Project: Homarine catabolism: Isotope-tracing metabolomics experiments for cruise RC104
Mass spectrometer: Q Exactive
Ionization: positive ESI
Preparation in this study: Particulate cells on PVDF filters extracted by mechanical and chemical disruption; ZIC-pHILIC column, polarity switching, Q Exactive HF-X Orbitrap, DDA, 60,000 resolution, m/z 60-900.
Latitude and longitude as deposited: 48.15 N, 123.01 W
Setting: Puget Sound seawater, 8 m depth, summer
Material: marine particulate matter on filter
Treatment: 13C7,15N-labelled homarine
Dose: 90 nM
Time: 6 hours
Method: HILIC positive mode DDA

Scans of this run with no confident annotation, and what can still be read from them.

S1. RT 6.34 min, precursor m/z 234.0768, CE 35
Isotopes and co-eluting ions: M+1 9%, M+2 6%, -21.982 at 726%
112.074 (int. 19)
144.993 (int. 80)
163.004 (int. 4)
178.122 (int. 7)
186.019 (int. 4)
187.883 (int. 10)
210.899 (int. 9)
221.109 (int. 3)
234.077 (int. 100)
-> Tentatively C[N+](C)(CCO)CCCS(=O)(=O)[O-] (C7H17NO4S, [M+Na]+). Class: Organic sulfonic acids and derivatives.
Peak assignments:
112.074 C4H11NNaO+ loss of C3H6O3S
144.993 C3H6NaO3S+ loss of C4H11NO
163.004 C3H8NaO4S+ loss of C4H9N
234.077 precursor
Chance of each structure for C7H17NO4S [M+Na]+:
C[N+](C)(CCO)CCCS(=O)(=O)[O-]: 0.54
none of these: 0.46

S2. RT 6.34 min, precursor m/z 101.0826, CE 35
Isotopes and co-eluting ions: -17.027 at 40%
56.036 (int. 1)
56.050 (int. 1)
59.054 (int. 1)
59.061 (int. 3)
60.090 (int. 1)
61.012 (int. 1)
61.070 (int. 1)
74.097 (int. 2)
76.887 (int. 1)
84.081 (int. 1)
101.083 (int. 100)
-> Low-mass fragments fit 84.081 C5H10N+. Formula: undetermined. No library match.

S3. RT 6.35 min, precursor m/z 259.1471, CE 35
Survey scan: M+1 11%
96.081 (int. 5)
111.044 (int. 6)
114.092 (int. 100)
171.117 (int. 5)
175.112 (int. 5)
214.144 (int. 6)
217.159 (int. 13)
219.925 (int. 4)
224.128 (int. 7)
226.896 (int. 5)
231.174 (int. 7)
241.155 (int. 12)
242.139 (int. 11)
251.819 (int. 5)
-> Low-mass fragments fit 114.092 C6H12NO+, 111.044 C6H7O2+, 96.081 C6H10N+. Tentative formulas, best first: C12H23N2O2S+ 0.26. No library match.

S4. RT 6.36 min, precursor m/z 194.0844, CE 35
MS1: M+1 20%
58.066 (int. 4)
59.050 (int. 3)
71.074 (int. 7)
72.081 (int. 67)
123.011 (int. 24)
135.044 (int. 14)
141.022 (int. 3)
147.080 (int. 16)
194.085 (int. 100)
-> Best ion formula, uncertain: C7H16NO3S+.
Peak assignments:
58.066 C3H8N+ loss of C4H8O3S
59.050 C3H7O+ loss of C4H9NO2S
72.081 C4H10N+ loss of C3H6O3S
123.011 C3H7O3S+ loss of C4H9N
194.085 precursor

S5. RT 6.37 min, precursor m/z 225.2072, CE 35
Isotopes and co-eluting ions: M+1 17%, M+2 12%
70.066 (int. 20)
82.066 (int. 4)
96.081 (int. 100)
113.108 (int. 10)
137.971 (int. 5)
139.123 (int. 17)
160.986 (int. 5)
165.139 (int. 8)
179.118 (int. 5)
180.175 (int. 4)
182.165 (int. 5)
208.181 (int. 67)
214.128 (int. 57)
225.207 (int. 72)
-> Ion C12H25N4+, likely [M+H]+ of C12H24N4; structure open.
Peak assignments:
70.066 C4H8N+ loss of C8H17N3
82.066 C5H8N+ loss of C7H17N3
96.081 C6H10N+ loss of C6H15N3
113.108 C6H13N2+ loss of C6H12N2
139.123 C8H15N2+ loss of C4H10N2
165.139 C10H17N2+ loss of C2H8N2
182.165 C10H20N3+ loss of C2H5N
208.181 C12H22N3+ loss of NH3
225.207 precursor
Chance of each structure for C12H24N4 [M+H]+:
CC1CC2NC(C)NC3NC(C)CC(N1)C23: 0.14
5,12-dimethyl-1,4,8,11-tetrazacyclotetradeca-4,11-diene, CC1=NCCNCCC(C)=NCCNCC1: 0.10
CC1CC2NC(C)CC3NC(C)CC(N1)N32: 0.04
none of these: 0.72

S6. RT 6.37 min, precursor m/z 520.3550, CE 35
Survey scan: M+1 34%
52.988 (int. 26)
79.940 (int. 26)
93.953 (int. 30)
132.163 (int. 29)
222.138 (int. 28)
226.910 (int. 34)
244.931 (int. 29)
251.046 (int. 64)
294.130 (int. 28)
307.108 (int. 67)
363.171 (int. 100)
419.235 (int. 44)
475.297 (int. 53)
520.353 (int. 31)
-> Best ion formula, uncertain: C30H51NO4P+. This scan alone may not settle the call.

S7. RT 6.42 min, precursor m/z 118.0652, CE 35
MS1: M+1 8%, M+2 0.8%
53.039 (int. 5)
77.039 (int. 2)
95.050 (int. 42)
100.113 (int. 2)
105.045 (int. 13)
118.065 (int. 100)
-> Best ion formula, uncertain: C8H8N+.

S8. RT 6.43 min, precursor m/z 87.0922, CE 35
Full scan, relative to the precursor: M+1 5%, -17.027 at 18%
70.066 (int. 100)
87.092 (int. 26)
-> Ion C4H11N2+, likely [M+H]+ of C4H10N2; structure open.
Peak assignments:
70.066 C4H8N+ loss of NH3
87.092 precursor
Chance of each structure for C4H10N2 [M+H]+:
2-methylprop-1-ene-1,1-diamine, CC(C)=C(N)N: 0.11
1-imino-2-methylpropan-2-amine, CC(C)(N)C=N: 0.04
but-3-ene-1,1-diamine, C=CCC(N)N: 0.04
2-(methylideneamino)propan-2-amine, C=NC(C)(C)N: 0.04
pyrrolidin-3-amine, NC1CCNC1: 0.03
none of these: 0.74

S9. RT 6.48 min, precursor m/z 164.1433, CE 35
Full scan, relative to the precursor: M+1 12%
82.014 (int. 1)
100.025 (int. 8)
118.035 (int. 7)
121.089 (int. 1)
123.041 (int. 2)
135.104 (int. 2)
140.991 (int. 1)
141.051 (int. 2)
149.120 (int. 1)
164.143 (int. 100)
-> Best ion formula, uncertain: C11H18N+.

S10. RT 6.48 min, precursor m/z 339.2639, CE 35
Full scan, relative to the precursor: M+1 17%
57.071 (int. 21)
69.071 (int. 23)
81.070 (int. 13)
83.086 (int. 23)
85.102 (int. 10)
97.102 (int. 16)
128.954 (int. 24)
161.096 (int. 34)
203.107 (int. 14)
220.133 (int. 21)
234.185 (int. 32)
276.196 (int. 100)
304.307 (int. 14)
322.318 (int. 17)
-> Low-mass fragments fit 97.102 C7H13+, 85.102 C6H13+, 83.086 C6H11+, 81.070 C6H9+. Formula: undetermined. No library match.

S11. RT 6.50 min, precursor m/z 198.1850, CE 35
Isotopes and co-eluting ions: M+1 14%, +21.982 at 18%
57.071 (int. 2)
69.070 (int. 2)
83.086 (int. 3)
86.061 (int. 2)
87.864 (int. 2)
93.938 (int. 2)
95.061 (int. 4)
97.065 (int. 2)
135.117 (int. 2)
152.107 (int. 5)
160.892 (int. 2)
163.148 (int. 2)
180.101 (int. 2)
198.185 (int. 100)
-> The ion is C12H24NO+.

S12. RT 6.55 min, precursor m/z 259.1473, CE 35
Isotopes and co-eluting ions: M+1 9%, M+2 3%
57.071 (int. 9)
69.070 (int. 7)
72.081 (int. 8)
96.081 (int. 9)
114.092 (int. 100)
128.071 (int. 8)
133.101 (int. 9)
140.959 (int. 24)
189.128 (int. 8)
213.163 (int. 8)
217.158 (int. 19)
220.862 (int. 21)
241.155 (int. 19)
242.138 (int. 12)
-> Low-mass fragments fit 133.101 C10H13+, 128.071 C6H10NO2+, 114.092 C6H12NO+, 96.081 C6H10N+, 72.081 C4H10N+, 69.070 C5H9+. Tentative formulas, best first: C12H23N2O2S+ 0.45. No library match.

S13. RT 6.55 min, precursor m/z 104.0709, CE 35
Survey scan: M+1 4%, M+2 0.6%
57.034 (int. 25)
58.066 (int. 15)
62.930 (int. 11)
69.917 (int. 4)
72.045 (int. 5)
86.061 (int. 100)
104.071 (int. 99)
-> [M+H]+ of C4H9NO2, probably 3-aminoisobutanoic acid, CC(CN)C(=O)O.
Peak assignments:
57.034 C3H5O+ loss of CH5NO
58.066 C3H8N+ loss of CH2O2
72.045 C3H6NO+ loss of CH4O
86.061 C4H8NO+ loss of H2O
104.071 precursor
Chance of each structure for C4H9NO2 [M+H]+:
3-aminoisobutanoic acid, CC(CN)C(=O)O: 0.80
none of these: 0.20

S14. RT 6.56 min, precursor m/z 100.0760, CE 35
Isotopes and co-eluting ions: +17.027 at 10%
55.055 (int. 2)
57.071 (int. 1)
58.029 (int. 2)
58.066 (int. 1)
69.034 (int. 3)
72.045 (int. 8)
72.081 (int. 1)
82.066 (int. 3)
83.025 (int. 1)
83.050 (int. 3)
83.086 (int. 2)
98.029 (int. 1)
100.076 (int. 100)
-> Ion C5H10NO+, likely [M+H]+ of C5H9NO; structure open.
Peak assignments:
55.055 C4H7+ loss of CH3NO
57.071 C4H9+ loss of HNCO
58.029 C2H4NO+ loss of C3H6
58.066 C3H8N+ loss of C2H2O
69.034 C4H5O+ loss of CH5N
72.045 C3H6NO+ loss of C2H4
72.081 C4H10N+ loss of CO
82.066 C5H8N+ loss of H2O
83.050 C5H7O+ loss of NH3
100.076 precursor
Chance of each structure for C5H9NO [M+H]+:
Butyl isocyanate, CCCCN=C=O: 0.17
4-ethylazetidin-2-one, CCC1CC(=O)N1: 0.07
none of these: 0.76

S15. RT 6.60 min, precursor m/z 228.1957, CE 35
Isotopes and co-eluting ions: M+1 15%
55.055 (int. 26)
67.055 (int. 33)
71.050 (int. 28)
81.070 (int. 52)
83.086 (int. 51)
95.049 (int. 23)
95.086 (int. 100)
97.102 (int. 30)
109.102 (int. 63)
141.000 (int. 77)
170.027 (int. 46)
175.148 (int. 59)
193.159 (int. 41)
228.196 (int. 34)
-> Ion C13H26NO2+, likely [M+H]+ of C13H25NO2; structure open.
Peak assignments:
55.055 C4H7+ loss of C9H19NO2
67.055 C5H7+ loss of C8H19NO2
71.050 C4H7O+ loss of C9H19NO
81.070 C6H9+ loss of C7H17NO2
83.086 C6H11+ loss of C7H15NO2
95.049 C6H7O+ loss of C7H19NO
95.086 C7H11+ loss of C6H15NO2
97.102 C7H13+ loss of C6H13NO2
109.102 C8H13+ loss of C5H13NO2
175.148 C13H19+ loss of 2 H2O + NH3
193.159 C13H21O+ loss of H2O + NH3
228.196 precursor
Chance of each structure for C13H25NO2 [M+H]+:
13-aminotridec-8-enoic acid, NCCCCC=CCCCCCCC(=O)O: 0.33
none of these: 0.67

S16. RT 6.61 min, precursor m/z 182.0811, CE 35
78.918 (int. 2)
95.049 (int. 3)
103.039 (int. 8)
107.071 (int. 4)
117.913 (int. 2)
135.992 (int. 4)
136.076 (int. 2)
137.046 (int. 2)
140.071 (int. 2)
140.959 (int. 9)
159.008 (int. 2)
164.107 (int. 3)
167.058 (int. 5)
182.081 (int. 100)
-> Best ion formula, uncertain: C9H12NO3+. The spectrum may be mixed.

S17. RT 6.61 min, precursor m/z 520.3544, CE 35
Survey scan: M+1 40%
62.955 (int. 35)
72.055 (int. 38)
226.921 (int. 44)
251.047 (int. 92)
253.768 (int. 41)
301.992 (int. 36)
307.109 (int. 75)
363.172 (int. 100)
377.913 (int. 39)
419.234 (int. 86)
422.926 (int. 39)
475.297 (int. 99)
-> Ion C30H51NO4P+, likely [M+NH4]+ of C30H47O4P; structure open.
Peak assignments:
251.047 C12H12O4P+
307.109 C16H20O4P+
363.172 C20H28O4P+ loss of C10H23N
475.297 C28H44O4P+ loss of C2H7N
Chance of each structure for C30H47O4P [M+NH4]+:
bis(2,4-ditert-butylphenyl) ethyl phosphate, CCOP(=O)(Oc1ccc(C(C)(C)C)cc1C(C)(C)C)Oc1ccc(C(C)(C)C)cc1C(C)(C)C: 0.51
none of these: 0.49

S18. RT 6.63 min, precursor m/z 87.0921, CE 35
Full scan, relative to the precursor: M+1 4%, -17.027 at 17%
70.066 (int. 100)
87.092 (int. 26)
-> Ion C4H11N2+, likely [M+H]+ of C4H10N2; structure open.
Peak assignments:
70.066 C4H8N+ loss of NH3
87.092 precursor
Chance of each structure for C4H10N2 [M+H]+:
2-methylprop-1-ene-1,1-diamine, CC(C)=C(N)N: 0.11
1-imino-2-methylpropan-2-amine, CC(C)(N)C=N: 0.04
but-3-ene-1,1-diamine, C=CCC(N)N: 0.04
2-(methylideneamino)propan-2-amine, C=NC(C)(C)N: 0.04
pyrrolidin-3-amine, NC1CCNC1: 0.03
none of these: 0.74

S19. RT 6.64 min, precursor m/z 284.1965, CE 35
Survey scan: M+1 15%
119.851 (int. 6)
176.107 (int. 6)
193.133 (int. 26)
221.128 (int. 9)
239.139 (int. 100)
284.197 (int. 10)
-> Best ion formula, uncertain: C14H26N3O3+.
Peak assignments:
176.107 C11H14NO+ loss of C3H12N2O2
193.133 C11H17N2O+ loss of C3H9NO2
239.139 C12H19N2O3+ loss of C2H7N
284.197 precursor

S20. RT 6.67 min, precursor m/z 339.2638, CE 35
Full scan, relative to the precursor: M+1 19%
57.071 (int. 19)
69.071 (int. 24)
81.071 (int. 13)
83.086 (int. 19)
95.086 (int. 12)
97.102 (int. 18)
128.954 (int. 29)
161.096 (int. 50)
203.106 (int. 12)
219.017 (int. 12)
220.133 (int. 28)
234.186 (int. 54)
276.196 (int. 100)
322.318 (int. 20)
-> Low-mass fragments fit 161.096 C11H13O+, 97.102 C7H13+, 95.086 C7H11+, 83.086 C6H11+, 81.071 C6H9+. Formula: undetermined. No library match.

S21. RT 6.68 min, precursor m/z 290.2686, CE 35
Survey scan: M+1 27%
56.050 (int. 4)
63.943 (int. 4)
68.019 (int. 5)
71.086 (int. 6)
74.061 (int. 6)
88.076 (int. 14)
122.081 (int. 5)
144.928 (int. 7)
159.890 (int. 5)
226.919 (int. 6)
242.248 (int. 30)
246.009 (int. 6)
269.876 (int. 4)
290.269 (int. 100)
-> Best ion formula, uncertain: C16H36NO3+.
Peak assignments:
56.050 C3H6N+
71.086 C5H11+
74.061 C3H8NO+
88.076 C4H10NO+
122.081 C4H12NO3+ loss of C12H24
242.248 C15H32NO+ loss of CH4O2
290.269 precursor

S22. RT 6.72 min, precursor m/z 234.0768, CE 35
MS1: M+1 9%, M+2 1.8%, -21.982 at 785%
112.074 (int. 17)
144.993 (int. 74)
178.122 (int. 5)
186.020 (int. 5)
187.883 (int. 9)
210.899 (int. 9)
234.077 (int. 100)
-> Tentatively C[N+](C)(CCO)CCCS(=O)(=O)[O-] (C7H17NO4S, [M+Na]+). Class: Organic sulfonic acids and derivatives.
Peak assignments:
112.074 C4H11NNaO+ loss of C3H6O3S
144.993 C3H6NaO3S+ loss of C4H11NO
234.077 precursor
Chance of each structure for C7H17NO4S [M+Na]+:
C[N+](C)(CCO)CCCS(=O)(=O)[O-]: 0.54
none of these: 0.46

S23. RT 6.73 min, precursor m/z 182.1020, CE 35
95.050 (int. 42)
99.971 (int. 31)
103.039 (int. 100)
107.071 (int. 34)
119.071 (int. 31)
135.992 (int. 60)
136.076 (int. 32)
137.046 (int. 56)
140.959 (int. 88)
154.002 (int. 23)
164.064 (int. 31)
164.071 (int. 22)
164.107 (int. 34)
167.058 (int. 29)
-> Best ion formula, uncertain: C6H16NO5+. The spectrum may be mixed.

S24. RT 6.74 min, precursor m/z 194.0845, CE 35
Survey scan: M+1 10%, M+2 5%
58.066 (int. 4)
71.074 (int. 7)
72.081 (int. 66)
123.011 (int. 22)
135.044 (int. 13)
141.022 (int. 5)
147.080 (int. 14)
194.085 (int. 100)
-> Best ion formula, uncertain: C7H16NO3S+.
Peak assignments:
58.066 C3H8N+ loss of C4H8O3S
72.081 C4H10N+ loss of C3H6O3S
123.011 C3H7O3S+ loss of C4H9N
194.085 precursor

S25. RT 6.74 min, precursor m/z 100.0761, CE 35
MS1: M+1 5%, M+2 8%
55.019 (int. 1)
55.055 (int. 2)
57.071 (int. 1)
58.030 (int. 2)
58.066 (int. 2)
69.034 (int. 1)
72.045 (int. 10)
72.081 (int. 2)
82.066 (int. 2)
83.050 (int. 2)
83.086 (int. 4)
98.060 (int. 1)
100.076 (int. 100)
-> Ion C5H10NO+, likely [M+H]+ of C5H9NO; structure open.
Peak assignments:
55.019 C3H3O+ loss of C2H7N
55.055 C4H7+ loss of CH3NO
57.071 C4H9+ loss of HNCO
58.030 C2H4NO+ loss of C3H6
58.066 C3H8N+ loss of C2H2O
69.034 C4H5O+ loss of CH5N
72.045 C3H6NO+ loss of C2H4
72.081 C4H10N+ loss of CO
82.066 C5H8N+ loss of H2O
83.050 C5H7O+ loss of NH3
100.076 precursor
Chance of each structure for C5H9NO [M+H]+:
Butyl isocyanate, CCCCN=C=O: 0.17
4-ethylazetidin-2-one, CCC1CC(=O)N1: 0.07
none of these: 0.76

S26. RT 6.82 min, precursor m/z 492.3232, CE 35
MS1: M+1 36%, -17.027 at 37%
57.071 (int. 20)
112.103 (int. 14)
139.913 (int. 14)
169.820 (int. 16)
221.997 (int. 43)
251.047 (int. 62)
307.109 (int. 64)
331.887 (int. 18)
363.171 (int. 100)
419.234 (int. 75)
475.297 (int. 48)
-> Ion C28H47NO4P+, likely [M+NH4]+ of C28H43O4P; structure open.

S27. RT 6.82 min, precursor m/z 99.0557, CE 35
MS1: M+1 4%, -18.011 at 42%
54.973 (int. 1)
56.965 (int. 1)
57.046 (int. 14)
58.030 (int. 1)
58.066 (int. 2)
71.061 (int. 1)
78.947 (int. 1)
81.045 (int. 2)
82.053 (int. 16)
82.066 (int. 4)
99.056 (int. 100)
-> Best ion formula, uncertain: C4H7N2O+.
Peak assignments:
57.046 C2H5N2+ loss of C2H2O
58.030 C2H4NO+ loss of C2H3N
71.061 C3H7N2+ loss of CO
81.045 C4H5N2+ loss of H2O
99.056 precursor

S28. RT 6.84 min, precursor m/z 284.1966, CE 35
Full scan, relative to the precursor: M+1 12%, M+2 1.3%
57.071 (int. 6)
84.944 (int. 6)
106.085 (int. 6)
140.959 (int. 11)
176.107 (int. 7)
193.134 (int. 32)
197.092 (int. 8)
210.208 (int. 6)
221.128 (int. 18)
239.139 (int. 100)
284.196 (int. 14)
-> Best ion formula, uncertain: C14H26N3O3+.
Peak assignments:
57.071 C4H9+
176.107 C11H14NO+ loss of C3H12N2O2
193.134 C11H17N2O+ loss of C3H9NO2
221.128 C12H17N2O2+ loss of C2H9NO
239.139 C12H19N2O3+ loss of C2H7N
284.196 precursor

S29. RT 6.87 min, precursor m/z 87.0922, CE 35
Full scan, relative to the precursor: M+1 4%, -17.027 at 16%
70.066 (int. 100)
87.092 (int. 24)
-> Ion C4H11N2+, likely [M+H]+ of C4H10N2; structure open.
Peak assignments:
70.066 C4H8N+ loss of NH3
87.092 precursor
Chance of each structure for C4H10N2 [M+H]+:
2-methylprop-1-ene-1,1-diamine, CC(C)=C(N)N: 0.11
1-imino-2-methylpropan-2-amine, CC(C)(N)C=N: 0.04
but-3-ene-1,1-diamine, C=CCC(N)N: 0.04
2-(methylideneamino)propan-2-amine, C=NC(C)(C)N: 0.04
pyrrolidin-3-amine, NC1CCNC1: 0.03
none of these: 0.74
